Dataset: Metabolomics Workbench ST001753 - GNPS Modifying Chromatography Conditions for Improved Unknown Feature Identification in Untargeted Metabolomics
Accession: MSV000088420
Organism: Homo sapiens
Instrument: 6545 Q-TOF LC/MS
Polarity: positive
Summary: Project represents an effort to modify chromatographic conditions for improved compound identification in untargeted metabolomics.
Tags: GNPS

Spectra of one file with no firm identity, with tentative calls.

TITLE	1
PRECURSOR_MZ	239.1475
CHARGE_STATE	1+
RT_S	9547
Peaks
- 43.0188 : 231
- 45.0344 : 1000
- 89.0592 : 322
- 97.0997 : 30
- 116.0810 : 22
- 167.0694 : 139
[M+H]+ of C10H22O6; best candidate, uncertain: pentaethylene glycol, OCCOCCOCCOCCOCCO.
Fragment ions: 43.0188 C2H3O+; 45.0344 C2H5O+; 89.0592 C4H9O2+
Chance of each structure for C10H22O6 [M+H]+: pentaethylene glycol, OCCOCCOCCOCCOCCO, p=0.51; other, p=0.49

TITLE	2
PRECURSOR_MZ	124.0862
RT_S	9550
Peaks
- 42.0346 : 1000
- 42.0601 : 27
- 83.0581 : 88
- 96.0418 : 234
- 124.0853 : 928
Small ions: 42.0346 C2H4N+. Formula candidates: C6H10N3+ (48% of fragment height).

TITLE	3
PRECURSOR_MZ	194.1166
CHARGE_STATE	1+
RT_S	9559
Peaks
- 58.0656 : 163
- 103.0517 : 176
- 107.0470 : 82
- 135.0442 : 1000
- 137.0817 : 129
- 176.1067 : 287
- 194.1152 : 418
[M]+ of C11H16NO2; best candidate, uncertain: (4-carboxyphenyl)methyl-trimethylazanium, C[N+](C)(C)Cc1ccc(C(=O)O)cc1.
Fragment ions: 58.0656 C3H8N+; 135.0442 C8H7O2+ loss of C3H9N; 176.1067 C11H14NO+ loss of H2O; 194.1152 precursor
Chance of each structure for C11H16NO2 [M]+: (4-carboxyphenyl)methyl-trimethylazanium, C[N+](C)(C)Cc1ccc(C(=O)O)cc1, p=0.54; (3-carboxyphenyl)methyl-trimethylazanium, C[N+](C)(C)Cc1cccc(C(=O)O)c1, p=0.06; other, p=0.40

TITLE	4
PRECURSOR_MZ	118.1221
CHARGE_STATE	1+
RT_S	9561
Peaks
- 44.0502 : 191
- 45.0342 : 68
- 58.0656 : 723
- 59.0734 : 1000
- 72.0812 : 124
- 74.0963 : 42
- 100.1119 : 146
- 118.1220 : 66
Likely N,N-Diethylethanolamine, CCN(CC)CCO (C6H15NO, [M+H]+). Likely class: Organonitrogen compounds.
Fragment ions: 44.0502 C2H6N+ loss of C4H10O; 45.0342 C2H5O+ loss of C4H11N; 58.0656 C3H8N+ loss of C3H8O; 72.0812 C4H10N+ loss of C2H6O; 74.0963 C4H12N+ loss of C2H4O; 100.1119 C6H14N+ loss of H2O; 118.1220 precursor
Chance of each structure for C6H15NO [M+H]+: N,N-Diethylethanolamine, CCN(CC)CCO, p=0.80; other, p=0.20

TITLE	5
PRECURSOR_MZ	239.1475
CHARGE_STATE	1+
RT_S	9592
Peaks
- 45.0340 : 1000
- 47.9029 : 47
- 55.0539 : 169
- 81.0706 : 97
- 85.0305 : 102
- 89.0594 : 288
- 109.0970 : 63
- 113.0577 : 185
Likely pentaethylene glycol, OCCOCCOCCOCCOCCO (C10H22O6, [M+H]+). Likely class: Organooxygen compounds.
Fragment ions: 45.0340 C2H5O+; 55.0539 C4H7+; 81.0706 C6H9+; 89.0594 C4H9O2+
Chance of each structure for C10H22O6 [M+H]+: pentaethylene glycol, OCCOCCOCCOCCOCCO, p=0.78; other, p=0.22

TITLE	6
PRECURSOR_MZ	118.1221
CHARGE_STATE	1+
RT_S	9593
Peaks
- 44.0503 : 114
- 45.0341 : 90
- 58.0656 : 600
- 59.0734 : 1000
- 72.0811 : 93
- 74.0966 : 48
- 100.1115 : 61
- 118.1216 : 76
Likely N,N-Diethylethanolamine, CCN(CC)CCO (C6H15NO, [M+H]+). Likely class: Organonitrogen compounds.
Fragment ions: 44.0503 C2H6N+ loss of C4H10O; 45.0341 C2H5O+ loss of C4H11N; 58.0656 C3H8N+ loss of C3H8O; 72.0811 C4H10N+ loss of C2H6O; 74.0966 C4H12N+ loss of C2H4O; 100.1115 C6H14N+ loss of H2O; 118.1216 precursor
Chance of each structure for C6H15NO [M+H]+: N,N-Diethylethanolamine, CCN(CC)CCO, p=0.80; other, p=0.20

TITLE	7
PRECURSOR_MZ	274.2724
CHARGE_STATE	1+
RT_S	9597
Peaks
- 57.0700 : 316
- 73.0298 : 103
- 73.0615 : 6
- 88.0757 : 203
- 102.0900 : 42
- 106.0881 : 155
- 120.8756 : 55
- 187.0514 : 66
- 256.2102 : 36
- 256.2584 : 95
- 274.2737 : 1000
[M+H]+ of C16H35NO2; a weak lead is Lauryldiethanolamine, CCCCCCCCCCCCN(CCO)CCO or something close to it.
Fragment ions: 57.0700 C4H9+; 73.0298 C3H5O2+; 88.0757 C4H10NO+; 102.0900 C5H12NO+; 274.2737 precursor
Chance of each structure: Lauryldiethanolamine, CCCCCCCCCCCCN(CCO)CCO as [M+H]+, p=0.63; Palmitic acid, CCCCCCCCCCCCCCCC(=O)O as [M+NH4]+, p=0.13; Methyl pentadecanoate, CCCCCCCCCCCCCCC(=O)OC as [M+NH4]+, p=0.04; other, p=0.20

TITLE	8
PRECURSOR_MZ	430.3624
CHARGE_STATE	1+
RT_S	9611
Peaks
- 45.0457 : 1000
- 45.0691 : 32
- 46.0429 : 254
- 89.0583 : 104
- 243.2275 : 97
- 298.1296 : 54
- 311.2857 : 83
Small ions: 89.0583 C4H9O2+. Formula candidates: C23H48N3O4+ (72% of fragment height).

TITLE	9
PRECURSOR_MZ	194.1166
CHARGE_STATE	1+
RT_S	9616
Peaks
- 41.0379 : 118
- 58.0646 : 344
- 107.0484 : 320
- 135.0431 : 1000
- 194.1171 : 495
[M]+ of C11H16NO2; best candidate, uncertain: (4-carboxyphenyl)methyl-trimethylazanium, C[N+](C)(C)Cc1ccc(C(=O)O)cc1.
Fragment ions: 41.0379 C3H5+; 58.0646 C3H8N+; 107.0484 C7H7O+ loss of C4H9NO; 135.0431 C8H7O2+ loss of C3H9N; 194.1171 precursor
Chance of each structure for C11H16NO2 [M]+: (4-carboxyphenyl)methyl-trimethylazanium, C[N+](C)(C)Cc1ccc(C(=O)O)cc1, p=0.57; (3-carboxyphenyl)methyl-trimethylazanium, C[N+](C)(C)Cc1cccc(C(=O)O)c1, p=0.06; other, p=0.37

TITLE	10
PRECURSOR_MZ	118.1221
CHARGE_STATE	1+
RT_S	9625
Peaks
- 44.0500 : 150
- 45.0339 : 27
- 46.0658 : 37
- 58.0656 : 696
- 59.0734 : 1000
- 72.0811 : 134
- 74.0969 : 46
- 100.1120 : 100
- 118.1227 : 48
Likely N,N-Diethylethanolamine, CCN(CC)CCO (C6H15NO, [M+H]+). Likely class: Organonitrogen compounds.
Fragment ions: 44.0500 C2H6N+ loss of C4H10O; 58.0656 C3H8N+ loss of C3H8O; 72.0811 C4H10N+ loss of C2H6O; 74.0969 C4H12N+ loss of C2H4O; 100.1120 C6H14N+ loss of H2O; 118.1227 precursor
Chance of each structure for C6H15NO [M+H]+: N,N-Diethylethanolamine, CCN(CC)CCO, p=0.85; other, p=0.15

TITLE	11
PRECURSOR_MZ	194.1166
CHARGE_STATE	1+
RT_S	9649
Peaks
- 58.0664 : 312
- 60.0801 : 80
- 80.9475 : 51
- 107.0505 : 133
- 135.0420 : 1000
Small ions: 60.0801 C3H10N+, 58.0664 C3H8N+.

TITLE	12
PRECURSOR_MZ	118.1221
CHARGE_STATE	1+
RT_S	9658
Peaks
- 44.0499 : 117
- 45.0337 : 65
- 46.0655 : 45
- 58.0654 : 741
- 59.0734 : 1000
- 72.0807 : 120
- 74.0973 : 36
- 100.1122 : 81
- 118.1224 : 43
Likely N,N-Diethylethanolamine, CCN(CC)CCO (C6H15NO, [M+H]+). Likely class: Organonitrogen compounds.
Fragment ions: 44.0499 C2H6N+ loss of C4H10O; 45.0337 C2H5O+ loss of C4H11N; 46.0655 C2H8N+ loss of C4H8O; 58.0654 C3H8N+ loss of C3H8O; 72.0807 C4H10N+ loss of C2H6O; 100.1122 C6H14N+ loss of H2O; 118.1224 precursor
Chance of each structure for C6H15NO [M+H]+: N,N-Diethylethanolamine, CCN(CC)CCO, p=0.80; other, p=0.20

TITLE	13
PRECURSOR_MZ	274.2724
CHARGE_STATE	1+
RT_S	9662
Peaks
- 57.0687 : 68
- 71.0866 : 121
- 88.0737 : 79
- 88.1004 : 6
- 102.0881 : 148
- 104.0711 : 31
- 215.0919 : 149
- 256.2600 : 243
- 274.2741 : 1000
Ion formula C16H36NO2+; adduct and structure open.

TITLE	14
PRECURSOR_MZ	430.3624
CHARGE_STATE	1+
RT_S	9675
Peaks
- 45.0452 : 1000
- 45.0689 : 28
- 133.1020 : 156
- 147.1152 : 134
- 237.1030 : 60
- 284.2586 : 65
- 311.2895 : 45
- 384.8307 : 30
Formula candidates: C23H48N3O4+ (78% of fragment height). If right, neutral C23H47N3O4, [M+H]+. Assuming C23H48N3O4+: main product ions: 284.2586 C17H34NO2+, 147.1152 C11H15+, 133.1020 C10H13+.

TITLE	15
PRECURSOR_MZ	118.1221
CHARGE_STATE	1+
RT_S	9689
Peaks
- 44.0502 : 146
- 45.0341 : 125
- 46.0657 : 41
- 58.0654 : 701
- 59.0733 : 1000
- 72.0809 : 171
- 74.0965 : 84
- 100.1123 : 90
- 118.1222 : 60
Likely N,N-Diethylethanolamine, CCN(CC)CCO (C6H15NO, [M+H]+). Likely class: Organonitrogen compounds.
Fragment ions: 44.0502 C2H6N+ loss of C4H10O; 45.0341 C2H5O+ loss of C4H11N; 46.0657 C2H8N+ loss of C4H8O; 58.0654 C3H8N+ loss of C3H8O; 72.0809 C4H10N+ loss of C2H6O; 74.0965 C4H12N+ loss of C2H4O; 100.1123 C6H14N+ loss of H2O; 118.1222 precursor
Chance of each structure for C6H15NO [M+H]+: N,N-Diethylethanolamine, CCN(CC)CCO, p=0.80; other, p=0.20
